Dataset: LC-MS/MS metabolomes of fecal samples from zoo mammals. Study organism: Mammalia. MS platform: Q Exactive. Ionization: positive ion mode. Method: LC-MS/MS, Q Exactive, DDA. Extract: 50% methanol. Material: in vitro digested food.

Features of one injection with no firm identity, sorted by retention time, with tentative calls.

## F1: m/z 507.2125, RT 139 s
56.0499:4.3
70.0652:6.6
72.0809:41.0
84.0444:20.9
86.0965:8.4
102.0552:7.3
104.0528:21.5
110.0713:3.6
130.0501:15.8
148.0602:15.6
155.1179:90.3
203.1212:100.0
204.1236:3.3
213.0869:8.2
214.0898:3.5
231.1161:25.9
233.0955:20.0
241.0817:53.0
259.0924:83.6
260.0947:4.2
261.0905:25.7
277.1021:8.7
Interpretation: Tentative composition C20H35N4O9S+.
Structure candidates for C20H34N4O9S [M+H]+, most likely first: CSCCC(N)C(=O)NC(C(=O)NC(CCC(=O)O)C(=O)NC(CCC(=O)O)C(=O)O)C(C)C (in silico) (0.09) | CSCCC(NC(=O)C(N)C(C)C)C(=O)NC(CCC(=O)O)C(=O)NC(CCC(=O)O)C(=O)O (in silico) (0.03) | not listed (0.88)
Peak formulas, by exact mass: 56.0499 = C3H6N+ | 70.0652 = C4H8N+ | 72.0809 = C4H10N+ | 84.0444 = C4H6NO+ | 86.0965 = C5H12N+ | 102.0552 = C4H8NO2+ | 104.0528 = C4H10NS+ | 130.0501 = C5H8NO3+ | 148.0602 = C5H10NO4+ | 155.1179 = C8H15N2O+ | 203.1212 = C9H19N2OS+ | 213.0869 = C9H13N2O4+ | 241.0817 = C10H13N2O5+ | 259.0924 = C10H15N2O6+ | 277.1021 = C10H17N2O7+

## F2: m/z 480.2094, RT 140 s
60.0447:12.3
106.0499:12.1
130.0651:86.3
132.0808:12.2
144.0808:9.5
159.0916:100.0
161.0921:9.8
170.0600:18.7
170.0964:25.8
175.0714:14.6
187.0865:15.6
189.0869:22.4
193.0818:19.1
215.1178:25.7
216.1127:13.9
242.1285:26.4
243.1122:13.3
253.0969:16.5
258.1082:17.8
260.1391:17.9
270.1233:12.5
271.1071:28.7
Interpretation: Ion C21H30N5O8+, likely [M+H]+ of C21H29N5O8; structure open.
Peak formulas, by exact mass: 60.0447 = C2H6NO+ | 106.0499 = C3H8NO3+ | 130.0651 = C9H8N+ | 132.0808 = C9H10N+ | 144.0808 = C10H10N+ | 159.0916 = C10H11N2+ | 161.0921 = C6H13N2O3+ | 170.0600 = C11H8NO+ | 170.0964 = C12H12N+ | 175.0714 = C6H11N2O4+ | 187.0865 = C11H11N2O+ | 189.0869 = C7H13N2O4+ | 193.0818 = C6H13N2O5+ | 215.1178 = C13H15N2O+ | 216.1127 = C12H14N3O+ | 242.1285 = C14H16N3O+ | 243.1122 = C14H15N2O2+ | 253.0969 = C15H13N2O2+ | 258.1082 = C10H16N3O5+ | 260.1391 = C14H18N3O2+ | 270.1233 = C15H16N3O2+ | 271.1071 = C15H15N2O3+

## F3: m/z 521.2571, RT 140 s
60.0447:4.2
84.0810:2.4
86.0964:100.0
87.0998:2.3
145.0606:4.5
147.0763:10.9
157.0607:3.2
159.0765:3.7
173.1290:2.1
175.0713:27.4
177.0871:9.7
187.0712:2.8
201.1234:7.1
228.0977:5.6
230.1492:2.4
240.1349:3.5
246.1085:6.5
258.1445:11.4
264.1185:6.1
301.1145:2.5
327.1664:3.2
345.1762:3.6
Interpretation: Tentative composition C20H37N6O10+. This ion alone may not settle the call.
Peak formulas, by exact mass: 60.0447 = C2H6NO+ | 86.0964 = C5H12N+ | 145.0606 = C5H9N2O3+ | 147.0763 = C5H11N2O3+ | 175.0713 = C6H11N2O4+ | 177.0871 = C6H13N2O4+ | 201.1234 = C9H17N2O3+ | 228.0977 = C9H14N3O4+ | 246.1085 = C9H16N3O5+ | 258.1445 = C11H20N3O4+ | 264.1185 = C9H18N3O6+

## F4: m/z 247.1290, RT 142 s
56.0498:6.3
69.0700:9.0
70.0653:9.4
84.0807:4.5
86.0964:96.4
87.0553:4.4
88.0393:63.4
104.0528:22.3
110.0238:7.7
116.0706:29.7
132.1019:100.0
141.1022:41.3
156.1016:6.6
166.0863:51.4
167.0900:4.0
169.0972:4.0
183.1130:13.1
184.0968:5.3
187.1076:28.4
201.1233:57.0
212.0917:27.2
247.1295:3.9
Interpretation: Ion C10H19N2O5+, likely [M+H]+ of C10H18N2O5; structure open.
Structure candidates for C10H18N2O5 [M+H]+, most likely first: Asp-Ile, CCC(C)C(NC(=O)C(N)CC(=O)O)C(=O)O (0.23) | aspartylleucine, CC(C)CC(NC(=O)C(N)CC(=O)O)C(=O)O (0.15) | not listed (0.62)
Peak formulas, by exact mass: 56.0498 = C3H6N+ | 69.0700 = C5H9+ | 70.0653 = C4H8N+ | 84.0807 = C5H10N+ | 86.0964 = C5H12N+ | 87.0553 = C3H7N2O+ | 88.0393 = C3H6NO2+ | 110.0238 = C5H4NO2+ | 116.0706 = C5H10NO2+ | 132.1019 = C6H14NO2+ | 141.1022 = C7H13N2O+ | 156.1016 = C8H14NO2+ (loss of C2H5NO3) | 166.0863 = C9H12NO2+ (loss of CH7NO3) | 183.1130 = C9H15N2O2+ (loss of CH2O2 + H2O) | 184.0968 = C9H14NO3+ (loss of CH5NO2) | 187.1076 = C8H15N2O3+ (loss of C2H4O2) | 201.1233 = C9H17N2O3+ (loss of CH2O2) | 212.0917 = C10H14NO4+ (loss of H2O + NH3) | 247.1295 = C10H19N2O5+ (precursor)

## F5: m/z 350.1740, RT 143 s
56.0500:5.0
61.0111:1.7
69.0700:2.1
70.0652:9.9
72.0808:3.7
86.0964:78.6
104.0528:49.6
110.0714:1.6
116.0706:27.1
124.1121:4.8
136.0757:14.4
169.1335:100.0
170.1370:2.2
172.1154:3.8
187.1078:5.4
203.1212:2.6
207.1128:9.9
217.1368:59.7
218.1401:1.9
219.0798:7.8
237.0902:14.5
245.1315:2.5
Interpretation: Tentatively Leu-Met-Ser, CSCCC(NC(=O)C(N)CC(C)C)C(=O)NC(CO)C(=O)O or a related isomer (C14H27N3O5S, [M+H]+). Likely class: Polypeptides.
Structure candidates for C14H27N3O5S [M+H]+, most likely first: Ile-Met-Ser, CCC(C)C(N)C(=O)NC(CCSC)C(=O)NC(CO)C(=O)O (0.30) | Leu-Met-Ser, CSCCC(NC(=O)C(N)CC(C)C)C(=O)NC(CO)C(=O)O (0.06) | not listed (0.64)
Peak formulas, by exact mass: 56.0500 = C3H6N+ | 70.0652 = C4H8N+ | 86.0964 = C5H12N+ | 104.0528 = C4H10NS+ | 116.0706 = C5H10NO2+ | 124.1121 = C8H14N+ | 136.0757 = C8H10NO+ | 169.1335 = C9H17N2O+ | 187.1078 = C8H15N2O3+ | 207.1128 = C11H15N2O2+ | 217.1368 = C10H21N2OS+ | 219.0798 = C8H15N2O3S+ | 237.0902 = C8H17N2O4S+

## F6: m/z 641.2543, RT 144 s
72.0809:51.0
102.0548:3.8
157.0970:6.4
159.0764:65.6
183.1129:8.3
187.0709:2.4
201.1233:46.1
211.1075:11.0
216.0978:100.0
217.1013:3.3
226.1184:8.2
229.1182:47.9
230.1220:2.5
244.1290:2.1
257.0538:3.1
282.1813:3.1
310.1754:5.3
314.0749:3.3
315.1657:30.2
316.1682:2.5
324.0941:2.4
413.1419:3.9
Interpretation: Tentative composition C28H38N6NaO10+. This ion alone may not settle the call.
Peak formulas, by exact mass: 72.0809 = C4H10N+ | 157.0970 = C7H13N2O2+ | 159.0764 = C6H11N2O3+ | 183.1129 = C9H15N2O2+ | 201.1233 = C9H17N2O3+ | 211.1075 = C10H15N2O3+ | 216.0978 = C8H14N3O4+ | 226.1184 = C10H16N3O3+ | 229.1182 = C10H17N2O4+ | 310.1754 = C15H24N3O4+

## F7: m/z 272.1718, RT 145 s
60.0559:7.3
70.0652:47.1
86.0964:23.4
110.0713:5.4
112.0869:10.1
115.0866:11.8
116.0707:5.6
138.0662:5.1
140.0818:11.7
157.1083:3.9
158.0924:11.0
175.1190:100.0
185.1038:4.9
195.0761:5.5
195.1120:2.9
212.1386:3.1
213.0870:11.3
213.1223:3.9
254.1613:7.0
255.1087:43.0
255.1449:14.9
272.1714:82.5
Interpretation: Tentatively Prolylarginine, N=C(N)NCCCC(NC(=O)C1CCCN1)C(=O)O or a related isomer (C11H21N5O3, [M+H]+). Likely class: Carboxylic acids and derivatives.
Structure candidates for C11H21N5O3 [M+H]+, most likely first: Prolylarginine, N=C(N)NCCCC(NC(=O)C1CCCN1)C(=O)O (0.33) | not listed (0.67)
Peak formulas, by exact mass: 70.0652 = C4H8N+ | 86.0964 = C5H12N+ | 110.0713 = C5H8N3+ | 112.0869 = C5H10N3+ | 115.0866 = C5H11N2O+ | 116.0707 = C5H10NO2+ | 138.0662 = C6H8N3O+ | 140.0818 = C6H10N3O+ | 158.0924 = C6H12N3O2+ | 175.1190 = C6H15N4O2+ (loss of C5H7NO) | 185.1038 = C7H13N4O2+ (loss of C4H9NO) | 254.1613 = C11H20N5O2+ (loss of H2O) | 255.1449 = C11H19N4O3+ (loss of NH3) | 272.1714 = C11H22N5O3+ (precursor)

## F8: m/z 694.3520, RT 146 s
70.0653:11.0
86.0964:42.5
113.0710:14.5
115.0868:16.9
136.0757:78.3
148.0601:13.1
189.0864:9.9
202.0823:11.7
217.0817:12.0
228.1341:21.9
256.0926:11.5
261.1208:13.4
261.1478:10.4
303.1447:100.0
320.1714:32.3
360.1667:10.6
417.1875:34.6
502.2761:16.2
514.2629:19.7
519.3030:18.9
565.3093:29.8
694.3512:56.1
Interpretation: Neutral losses: C5H7NO3 to 565.3093. Low-mass fragments fit 148.0601 C5H10NO4+, 136.0757 C8H10NO+, 115.0868 C5H11N2O+, 113.0710 C5H9N2O+, 86.0964 C5H12N+, 70.0653 C4H8N+. Commonly read as 136.0757 (tyrosine immonium), 86.0964 (leucine or isoleucine immonium), though other structures fit. No formula scored well. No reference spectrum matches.
